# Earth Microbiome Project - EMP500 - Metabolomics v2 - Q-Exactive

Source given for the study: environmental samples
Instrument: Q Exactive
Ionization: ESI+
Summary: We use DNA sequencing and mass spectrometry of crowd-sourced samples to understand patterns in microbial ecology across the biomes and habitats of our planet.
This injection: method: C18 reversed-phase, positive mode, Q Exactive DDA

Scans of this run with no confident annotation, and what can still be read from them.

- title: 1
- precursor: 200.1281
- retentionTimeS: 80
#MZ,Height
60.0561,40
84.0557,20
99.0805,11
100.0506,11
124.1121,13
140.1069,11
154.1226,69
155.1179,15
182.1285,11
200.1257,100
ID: Precursor loses CH2O2 to 154.1226, C2H4O2 to 140.1069. Low-mass fragments fit 155.1179 C8H15N2O+, 154.1226 C9H16NO+, 140.1069 C8H14NO+, 124.1121 C8H14N+, 99.0805 C6H11O+.

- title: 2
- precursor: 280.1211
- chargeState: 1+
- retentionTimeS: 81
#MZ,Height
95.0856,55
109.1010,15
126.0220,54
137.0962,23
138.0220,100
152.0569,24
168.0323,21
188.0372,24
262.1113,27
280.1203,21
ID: C11H22NO5S+; most likely C11H21NO5S as [M+H]+. No structure assigned. (p = 0.76).
Fragment ions: m/z 95.0856 C7H11+; m/z 109.1010 C8H13+; m/z 126.0220 C2H8NO3S+; m/z 137.0962 C9H13O+; m/z 138.0220 C3H8NO3S+; m/z 168.0323 C4H10NO4S+; m/z 262.1113 C11H20NO4S+; m/z 280.1203 C11H22NO5S+ precursor

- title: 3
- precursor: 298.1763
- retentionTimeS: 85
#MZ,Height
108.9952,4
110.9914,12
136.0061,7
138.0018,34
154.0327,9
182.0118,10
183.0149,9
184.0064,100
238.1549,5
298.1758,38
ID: Ion formula probably C14H24N3O4+. This ion alone may not settle the call. Some main peaks are unassigned, so the spectrum may be mixed.

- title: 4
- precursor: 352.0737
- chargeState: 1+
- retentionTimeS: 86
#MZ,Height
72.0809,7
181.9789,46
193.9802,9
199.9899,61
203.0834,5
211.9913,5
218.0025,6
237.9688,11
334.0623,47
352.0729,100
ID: Precursor loses H2O to 334.0623. Low-mass fragments fit 72.0809 C4H10N+.

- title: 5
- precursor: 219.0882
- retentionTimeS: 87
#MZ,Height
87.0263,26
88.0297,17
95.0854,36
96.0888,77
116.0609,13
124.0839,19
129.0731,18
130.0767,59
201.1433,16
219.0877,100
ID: Ion formula C9H16NO3S+; adduct and structure open. What was isolated is the M+1 isotope of that ion.

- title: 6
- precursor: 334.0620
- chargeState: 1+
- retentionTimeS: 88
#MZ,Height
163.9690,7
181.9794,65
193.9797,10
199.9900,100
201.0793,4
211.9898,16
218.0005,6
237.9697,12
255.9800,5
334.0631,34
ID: Tentative formulas, best first: C12H17ClN3O4S+ 0.20; C20H13ClNO2+ 0.10; C11H17N3O5PS+ 0.09.

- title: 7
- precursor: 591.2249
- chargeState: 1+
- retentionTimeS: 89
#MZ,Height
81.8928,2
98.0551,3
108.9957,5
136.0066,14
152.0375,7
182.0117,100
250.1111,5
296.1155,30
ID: C22H43N2O12S2+; most likely C11H21NO6S as [2M+H]+. No structure assigned. This ion alone may not settle the call. (p = 0.72).
Fragment ions: m/z 108.9957 C2H5O3S+; m/z 136.0066 C3H6NO3S+; m/z 152.0375 C4H10NO3S+; m/z 182.0117 C4H8NO5S+; m/z 250.1111 C10H20NO4S+; m/z 296.1155 C11H22NO6S+

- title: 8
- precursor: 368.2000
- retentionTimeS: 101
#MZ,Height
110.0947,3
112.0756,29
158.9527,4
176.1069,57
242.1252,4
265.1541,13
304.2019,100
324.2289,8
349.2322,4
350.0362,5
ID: Tentative formulas, best first: C18H30N3O3S+ 0.76. The first would be C18H29N3O3S as [M+H]+. Assuming C18H30N3O3S+: fragments: 324.2289 C17H30N3O3+, 304.2019 C17H26N3O2+, 265.1541 C14H21N2O3+, 176.1069 C11H14NO+, 112.0756 C6H10NO+.

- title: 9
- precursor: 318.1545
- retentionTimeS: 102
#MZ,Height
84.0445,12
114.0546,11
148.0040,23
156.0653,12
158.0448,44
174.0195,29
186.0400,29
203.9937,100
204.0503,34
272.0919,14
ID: Ion formula probably C14H24NO7+.

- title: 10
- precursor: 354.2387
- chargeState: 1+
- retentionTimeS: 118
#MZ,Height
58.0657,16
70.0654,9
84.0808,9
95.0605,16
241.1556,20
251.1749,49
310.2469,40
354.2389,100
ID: [M+H]+ of C18H31N3O4; best candidate, uncertain: CC(CC(=O)O)NC(=O)CN1CCCC(CCC2CCNCC2)C1=O. (p = 0.65).
Fragment ions: m/z 58.0657 C3H8N+; m/z 70.0654 C4H8N+; m/z 84.0808 C5H10N+; m/z 95.0605 C5H7N2+; m/z 251.1749 C14H23N2O2+; m/z 354.2389 C18H32N3O4+ precursor
Chance of each structure for C18H31N3O4 [M+H]+: CC(CC(=O)O)NC(=O)CN1CCCC(CCC2CCNCC2)C1=O: 0.65; something else: 0.35

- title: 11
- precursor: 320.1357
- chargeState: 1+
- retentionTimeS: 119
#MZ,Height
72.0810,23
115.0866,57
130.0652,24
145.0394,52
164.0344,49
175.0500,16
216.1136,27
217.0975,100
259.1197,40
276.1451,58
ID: Precursor loses CO2 to 276.1451. Low-mass fragments fit 130.0652 C9H8N+, 115.0866 C5H11N2O+, 72.0810 C4H10N+. Possible markers: 130.0652 (indole methylene). Tentative formulas, best first: C14H18N5O4+ 0.15.

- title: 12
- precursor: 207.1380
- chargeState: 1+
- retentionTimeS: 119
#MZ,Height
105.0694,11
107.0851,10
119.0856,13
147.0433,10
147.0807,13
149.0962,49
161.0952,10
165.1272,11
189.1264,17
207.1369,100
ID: Precursor loses H2O to 189.1264, C2H2O to 165.1272, C2H6O to 161.0952. Low-mass fragments fit 165.1272 C11H17O+, 149.0962 C10H13O+, 119.0856 C9H11+, 107.0851 C8H11+, 105.0694 C8H9+.

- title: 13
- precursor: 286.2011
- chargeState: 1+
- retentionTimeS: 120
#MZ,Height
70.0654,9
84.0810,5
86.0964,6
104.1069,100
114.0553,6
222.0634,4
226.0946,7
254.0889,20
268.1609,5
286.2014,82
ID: Ion formula probably C15H28NO4+. (p = 0.74).
Fragment ions: m/z 70.0654 C4H8N+; m/z 84.0810 C5H10N+; m/z 86.0964 C5H12N+; m/z 104.1069 C5H14NO+; m/z 114.0553 C5H8NO2+; m/z 286.2014 C15H28NO4+ precursor

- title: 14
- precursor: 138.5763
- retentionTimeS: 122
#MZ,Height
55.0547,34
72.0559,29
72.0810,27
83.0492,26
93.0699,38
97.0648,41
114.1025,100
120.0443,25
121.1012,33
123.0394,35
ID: Unknown.

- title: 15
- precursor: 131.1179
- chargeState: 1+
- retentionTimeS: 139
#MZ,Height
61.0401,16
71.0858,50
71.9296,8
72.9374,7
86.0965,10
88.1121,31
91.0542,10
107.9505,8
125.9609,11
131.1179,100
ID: C6H15N2O+; most likely C6H14N2O as [M+H]+. No structure assigned. Class: Organic carbonic acids and derivatives. (p = 0.88).
Fragment ions: m/z 71.0858 C5H11+; m/z 86.0965 C5H12N+; m/z 88.1121 C5H14N+; m/z 131.1179 C6H15N2O+ precursor
Chance of each structure for C6H14N2O [M+H]+: pentylurea, CCCCCNC(N)=O: 0.15; 3-methylbutylurea, CC(C)CCNC(N)=O: 0.04; something else: 0.81
